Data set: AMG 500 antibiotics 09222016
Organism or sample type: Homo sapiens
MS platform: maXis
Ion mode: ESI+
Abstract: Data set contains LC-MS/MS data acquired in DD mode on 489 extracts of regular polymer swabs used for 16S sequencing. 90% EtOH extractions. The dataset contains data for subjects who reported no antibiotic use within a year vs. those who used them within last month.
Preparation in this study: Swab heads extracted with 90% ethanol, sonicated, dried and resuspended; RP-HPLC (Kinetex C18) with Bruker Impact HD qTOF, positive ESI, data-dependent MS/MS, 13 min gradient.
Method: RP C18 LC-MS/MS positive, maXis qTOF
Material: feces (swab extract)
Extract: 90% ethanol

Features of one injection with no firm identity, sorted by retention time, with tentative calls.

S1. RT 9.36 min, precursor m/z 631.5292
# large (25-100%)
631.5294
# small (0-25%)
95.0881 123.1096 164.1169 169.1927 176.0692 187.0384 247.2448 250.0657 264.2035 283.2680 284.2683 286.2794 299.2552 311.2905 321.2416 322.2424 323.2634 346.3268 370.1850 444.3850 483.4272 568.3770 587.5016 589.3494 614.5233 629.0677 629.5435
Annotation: Tentative composition C40H71O5+.

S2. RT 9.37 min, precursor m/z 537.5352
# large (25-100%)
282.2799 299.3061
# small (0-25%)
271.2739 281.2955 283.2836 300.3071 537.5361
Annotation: Composition C34H69N2O2+; not identified further. A better scan would help confirm this.

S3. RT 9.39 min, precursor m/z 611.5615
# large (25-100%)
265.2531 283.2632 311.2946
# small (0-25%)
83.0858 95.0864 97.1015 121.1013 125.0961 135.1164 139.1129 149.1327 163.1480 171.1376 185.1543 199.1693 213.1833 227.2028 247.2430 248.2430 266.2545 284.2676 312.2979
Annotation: Tentative composition C38H75O5+. Confidence 0.58.
Annotated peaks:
  311.2946 = C20H39O2+
  283.2632 = C18H35O2+
  163.1480 = C12H19+
  149.1327 = C11H17+
  135.1164 = C10H15+
  121.1013 = C9H13+
  97.1015 = C7H13+
  83.0858 = C6H11+

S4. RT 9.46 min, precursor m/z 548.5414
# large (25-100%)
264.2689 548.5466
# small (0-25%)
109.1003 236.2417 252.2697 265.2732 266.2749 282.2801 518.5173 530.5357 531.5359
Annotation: Tentative composition C36H70NO2+. The call may need more than this one scan.

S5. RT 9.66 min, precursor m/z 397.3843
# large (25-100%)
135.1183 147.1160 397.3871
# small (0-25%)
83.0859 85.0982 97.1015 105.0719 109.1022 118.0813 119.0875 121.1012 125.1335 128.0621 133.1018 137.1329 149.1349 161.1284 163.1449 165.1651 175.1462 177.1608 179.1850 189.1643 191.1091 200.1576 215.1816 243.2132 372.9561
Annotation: Low-mass fragments fit 147.1160 C11H15+, 121.1012 C9H13+, 97.1015 C7H13+, 83.0859 C6H11+. Formula: undetermined. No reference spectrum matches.

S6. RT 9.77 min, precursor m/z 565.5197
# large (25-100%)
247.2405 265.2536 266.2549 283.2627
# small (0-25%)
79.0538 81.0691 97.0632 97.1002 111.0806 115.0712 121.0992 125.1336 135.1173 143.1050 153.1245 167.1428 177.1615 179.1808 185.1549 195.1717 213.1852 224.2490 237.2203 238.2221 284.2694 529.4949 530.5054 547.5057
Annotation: Composition C36H69O4+; not identified further. Class: Fatty Acyls. A better scan would help confirm this. Confidence 0.96.
Annotated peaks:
  547.5057 = C36H67O3+ (loss of H2O)
  530.5054 = C36H66O2+•
  529.4949 = C36H65O2+ (loss of 2 H2O)
  283.2627 = C18H35O2+
  247.2405 = C18H31+
  237.2203 = C16H29O+
  213.1852 = C13H25O2+
  167.1428 = C11H19O+
  135.1173 = C10H15+
  111.0806 = C7H11O+
  97.1002 = C7H13+
  81.0691 = C6H9+
  79.0538 = C6H7+

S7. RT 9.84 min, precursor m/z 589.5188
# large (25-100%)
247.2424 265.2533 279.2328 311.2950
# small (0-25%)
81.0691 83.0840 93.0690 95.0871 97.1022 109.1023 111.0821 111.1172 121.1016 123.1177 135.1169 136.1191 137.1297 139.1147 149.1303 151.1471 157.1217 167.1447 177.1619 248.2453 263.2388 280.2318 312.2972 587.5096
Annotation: Tentative composition C38H69O4+. A better scan would help confirm this.

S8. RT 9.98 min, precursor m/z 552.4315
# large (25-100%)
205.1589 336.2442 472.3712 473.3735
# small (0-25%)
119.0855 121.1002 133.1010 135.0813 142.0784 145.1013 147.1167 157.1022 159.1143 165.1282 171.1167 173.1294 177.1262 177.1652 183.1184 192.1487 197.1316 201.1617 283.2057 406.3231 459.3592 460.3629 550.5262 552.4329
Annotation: Low-mass fragments fit 171.1167 C13H15+, 147.1167 C11H15+, 145.1013 C11H13+, 133.1010 C10H13+, 121.1002 C9H13+, 119.0855 C9H11+. Formula: undetermined. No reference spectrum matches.

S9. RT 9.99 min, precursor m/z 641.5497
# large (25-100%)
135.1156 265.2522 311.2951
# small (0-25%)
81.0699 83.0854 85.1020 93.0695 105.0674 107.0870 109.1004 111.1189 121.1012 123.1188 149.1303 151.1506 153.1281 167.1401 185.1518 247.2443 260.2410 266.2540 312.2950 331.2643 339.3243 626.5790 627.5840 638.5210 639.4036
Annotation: Low-mass fragments fit 121.1012 C9H13+, 109.1004 C8H13+, 93.0695 C7H9+, 83.0854 C6H11+, 81.0699 C6H9+. Formula: undetermined. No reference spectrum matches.

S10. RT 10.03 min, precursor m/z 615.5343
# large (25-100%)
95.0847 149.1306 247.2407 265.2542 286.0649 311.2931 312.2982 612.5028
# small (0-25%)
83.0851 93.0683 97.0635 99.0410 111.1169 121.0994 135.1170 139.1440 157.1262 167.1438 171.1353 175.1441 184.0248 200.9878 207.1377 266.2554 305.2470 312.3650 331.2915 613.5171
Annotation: Tentative composition C40H71O4+.

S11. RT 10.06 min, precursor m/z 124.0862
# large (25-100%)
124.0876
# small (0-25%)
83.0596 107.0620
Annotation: Composition C6H10N3+; not identified further. A better scan would help confirm this. Confidence 0.92.
Annotated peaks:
  124.0876 = C6H10N3+ (precursor)
  83.0596 = C4H7N2+ (loss of C2H3N)

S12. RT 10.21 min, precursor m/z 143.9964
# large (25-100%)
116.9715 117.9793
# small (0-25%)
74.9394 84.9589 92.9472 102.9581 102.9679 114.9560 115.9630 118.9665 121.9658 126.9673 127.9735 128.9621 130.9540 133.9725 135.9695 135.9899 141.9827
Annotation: Likely inorganic or metal-containing ion. Confidence 0.80.

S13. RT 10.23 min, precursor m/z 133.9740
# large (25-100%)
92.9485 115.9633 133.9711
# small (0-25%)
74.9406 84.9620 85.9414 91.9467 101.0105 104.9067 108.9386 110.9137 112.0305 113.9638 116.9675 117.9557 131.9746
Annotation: Likely inorganic or metal-containing ion. Confidence 0.80.

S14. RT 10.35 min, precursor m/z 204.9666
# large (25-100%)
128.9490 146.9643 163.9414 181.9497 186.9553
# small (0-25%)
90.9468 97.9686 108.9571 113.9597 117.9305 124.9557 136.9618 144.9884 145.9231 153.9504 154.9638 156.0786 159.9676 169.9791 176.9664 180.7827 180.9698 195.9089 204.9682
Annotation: Likely inorganic or metal-containing ion. Confidence 0.65.

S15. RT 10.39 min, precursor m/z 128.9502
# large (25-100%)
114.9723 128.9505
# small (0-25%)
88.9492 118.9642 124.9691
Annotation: Tentative composition C2H3Cl2O2+. A better scan would help confirm this. Some main peaks are unassigned, so the spectrum may be mixed.

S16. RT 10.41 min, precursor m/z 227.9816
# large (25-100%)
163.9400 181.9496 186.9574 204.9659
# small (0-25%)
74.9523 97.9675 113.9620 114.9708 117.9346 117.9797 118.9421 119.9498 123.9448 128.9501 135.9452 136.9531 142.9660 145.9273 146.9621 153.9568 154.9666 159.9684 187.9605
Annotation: Likely inorganic or metal-containing ion. Confidence 0.80.

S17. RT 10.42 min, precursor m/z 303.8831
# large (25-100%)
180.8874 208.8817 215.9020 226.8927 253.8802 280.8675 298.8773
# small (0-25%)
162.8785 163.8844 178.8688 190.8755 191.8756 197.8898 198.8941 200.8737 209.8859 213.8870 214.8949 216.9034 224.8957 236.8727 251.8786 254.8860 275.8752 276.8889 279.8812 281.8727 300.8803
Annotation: Likely inorganic or metal-containing ion. Confidence 0.80.

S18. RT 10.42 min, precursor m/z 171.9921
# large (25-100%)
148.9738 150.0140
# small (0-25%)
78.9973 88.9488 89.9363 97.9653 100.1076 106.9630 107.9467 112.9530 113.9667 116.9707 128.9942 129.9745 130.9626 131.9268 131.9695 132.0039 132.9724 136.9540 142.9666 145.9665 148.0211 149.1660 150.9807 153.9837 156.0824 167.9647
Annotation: Likely inorganic or metal-containing ion. Confidence 0.65.

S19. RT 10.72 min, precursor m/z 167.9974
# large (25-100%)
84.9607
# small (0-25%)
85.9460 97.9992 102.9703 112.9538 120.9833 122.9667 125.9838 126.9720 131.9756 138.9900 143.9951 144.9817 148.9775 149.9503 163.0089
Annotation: Likely inorganic or metal-containing ion. Confidence 0.80.
